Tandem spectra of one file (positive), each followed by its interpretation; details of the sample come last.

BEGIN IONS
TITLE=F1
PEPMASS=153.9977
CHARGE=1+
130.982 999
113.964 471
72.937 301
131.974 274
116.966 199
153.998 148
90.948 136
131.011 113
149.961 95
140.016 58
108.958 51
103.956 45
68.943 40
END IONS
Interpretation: Reads as inorganic or metal-containing ion. Retention 0.3 min.

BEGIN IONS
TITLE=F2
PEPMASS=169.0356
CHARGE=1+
169.036 999 C5H5N4O3+ precursor
141.041 237 C4H5N4O2+ loss of CO
126.030 215 C4H4N3O2+ loss of HNCO
152.009 55
144.997 47
84.960 35
98.035 31 C3H4N3O+ loss of C2HNO2
99.019 23 C3H3N2O2+ loss of C2H2N2O
130.982 22
146.983 14
56.965 11
144.040 10
128.019 10
116.966 10
END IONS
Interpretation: Likely Uric acid, O=c1[nH]c(=O)c2[nH]c(O)nc2[nH]1 (C5H4N4O3, [M+H]+). Class: Imidazopyrimidines. Retention 0.3 min.
Candidates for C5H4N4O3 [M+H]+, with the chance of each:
- Uric acid, O=c1[nH]c(=O)c2[nH]c(O)nc2[nH]1 0.87
- 2,4-dihydro-1H-pyrazolo[4,3-d]pyrimidine-3,5,7-trione, O=c1[nH]c(=O)c2[nH][nH]c(=O)c2[nH]1 0.04
- other 0.09

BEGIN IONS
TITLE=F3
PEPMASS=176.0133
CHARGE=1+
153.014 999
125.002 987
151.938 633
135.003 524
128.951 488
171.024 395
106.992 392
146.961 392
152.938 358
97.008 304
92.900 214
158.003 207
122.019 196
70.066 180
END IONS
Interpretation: Probably not a sample metabolite as such: calcium adduct ion, CaC6H6N3O+. This scan alone may not settle the call. Retention 0.3 min.

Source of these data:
Organism or sample type: Homo sapiens
Acquired on: Q Exactive
Study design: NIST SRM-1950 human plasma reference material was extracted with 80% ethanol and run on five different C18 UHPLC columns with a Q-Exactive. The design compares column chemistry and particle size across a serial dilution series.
Sample: material: serum (NIST SRM 1950); extract: 80% ethanol; dose: dilution factor 625; method: Kinetex 2.6 um C18
Dataset: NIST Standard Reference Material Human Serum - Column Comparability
